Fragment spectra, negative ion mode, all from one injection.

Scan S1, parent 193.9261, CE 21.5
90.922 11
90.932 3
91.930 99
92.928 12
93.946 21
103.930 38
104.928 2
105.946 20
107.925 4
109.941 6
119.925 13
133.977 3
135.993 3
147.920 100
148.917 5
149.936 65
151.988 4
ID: Likely inorganic or metal-containing ion. Elutes at 7.4 min.

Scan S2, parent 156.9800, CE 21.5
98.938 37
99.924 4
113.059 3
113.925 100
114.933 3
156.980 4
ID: Likely inorganic or metal-containing ion. Elutes at 7.4 min.

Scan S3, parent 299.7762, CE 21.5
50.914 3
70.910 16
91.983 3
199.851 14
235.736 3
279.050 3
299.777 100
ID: Likely inorganic or metal-containing ion. Elutes at 7.4 min.

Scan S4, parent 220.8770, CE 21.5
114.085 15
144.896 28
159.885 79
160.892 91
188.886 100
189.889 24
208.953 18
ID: Likely inorganic or metal-containing ion. The spectrum may be mixed. Elutes at 7.4 min.

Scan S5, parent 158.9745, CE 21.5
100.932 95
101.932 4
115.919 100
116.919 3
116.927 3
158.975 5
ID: Likely inorganic or metal-containing ion. Elutes at 7.4 min.

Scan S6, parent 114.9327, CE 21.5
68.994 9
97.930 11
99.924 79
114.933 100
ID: Likely inorganic or metal-containing ion. A better scan would help confirm this. Elutes at 7.4 min.

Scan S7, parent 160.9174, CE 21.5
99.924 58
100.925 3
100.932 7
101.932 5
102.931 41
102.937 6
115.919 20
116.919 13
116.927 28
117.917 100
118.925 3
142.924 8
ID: Likely inorganic or metal-containing ion. The spectrum may be mixed. Elutes at 7.4 min.

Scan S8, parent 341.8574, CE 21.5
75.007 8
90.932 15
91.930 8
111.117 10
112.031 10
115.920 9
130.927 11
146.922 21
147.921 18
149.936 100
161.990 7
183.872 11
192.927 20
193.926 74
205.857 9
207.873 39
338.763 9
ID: Likely inorganic or metal-containing ion. Elutes at 7.4 min.

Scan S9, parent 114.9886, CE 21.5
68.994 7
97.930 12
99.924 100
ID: Likely inorganic or metal-containing ion. A better scan would help confirm this. The spectrum may be mixed. Elutes at 7.4 min.

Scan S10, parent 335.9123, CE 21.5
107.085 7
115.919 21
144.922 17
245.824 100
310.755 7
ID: Likely inorganic or metal-containing ion. A better scan would help confirm this. Elutes at 7.4 min.

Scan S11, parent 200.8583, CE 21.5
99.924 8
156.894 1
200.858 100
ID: Likely inorganic or metal-containing ion. A better scan would help confirm this. Elutes at 7.4 min.

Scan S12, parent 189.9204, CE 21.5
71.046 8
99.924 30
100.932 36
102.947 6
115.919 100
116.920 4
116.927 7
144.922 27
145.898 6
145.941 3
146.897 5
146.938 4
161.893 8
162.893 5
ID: Likely inorganic or metal-containing ion. Elutes at 7.4 min.

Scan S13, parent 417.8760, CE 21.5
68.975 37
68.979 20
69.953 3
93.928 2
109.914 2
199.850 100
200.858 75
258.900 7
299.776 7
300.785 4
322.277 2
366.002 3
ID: Likely inorganic or metal-containing ion. Elutes at 7.4 min.

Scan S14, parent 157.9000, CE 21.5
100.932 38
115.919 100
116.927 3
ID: Likely inorganic or metal-containing ion. Elutes at 7.4 min.

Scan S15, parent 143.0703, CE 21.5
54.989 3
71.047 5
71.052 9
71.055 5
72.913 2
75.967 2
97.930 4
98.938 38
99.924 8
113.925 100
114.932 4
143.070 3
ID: Likely inorganic or metal-containing ion. The spectrum may be mixed. Elutes at 7.4 min.

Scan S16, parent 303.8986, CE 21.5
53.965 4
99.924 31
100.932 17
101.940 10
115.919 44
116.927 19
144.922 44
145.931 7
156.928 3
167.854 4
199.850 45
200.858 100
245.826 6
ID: Likely inorganic or metal-containing ion. Elutes at 7.4 min.

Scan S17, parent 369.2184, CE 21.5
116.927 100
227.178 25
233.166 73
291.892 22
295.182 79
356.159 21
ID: Ion formula probably C22H29N2O3-. A better scan would help confirm this. Elutes at 7.5 min.
Peaks: 295.182 = C19H23N2O- (C3H6O2 lost); 233.166 = C14H21N2O- (C8H8O2 lost); 227.178 = C12H23N2O2- (C10H6O lost)

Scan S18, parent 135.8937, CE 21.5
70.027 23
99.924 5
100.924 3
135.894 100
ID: Likely inorganic or metal-containing ion. A better scan would help confirm this. Elutes at 7.5 min.

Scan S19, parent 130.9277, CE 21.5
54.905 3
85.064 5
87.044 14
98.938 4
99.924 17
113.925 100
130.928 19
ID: Likely inorganic or metal-containing ion. Elutes at 7.5 min.

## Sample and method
Organism: Solanum lycopersicum
Mass spectrometer: Thermo Q Exactive Plus Orbitrap
Method: C30 reversed phase, negative mode
Extract: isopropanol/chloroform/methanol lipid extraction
Strain: Moneymaker
Treatment: control (no waterlogging)
Material: roots
Sample: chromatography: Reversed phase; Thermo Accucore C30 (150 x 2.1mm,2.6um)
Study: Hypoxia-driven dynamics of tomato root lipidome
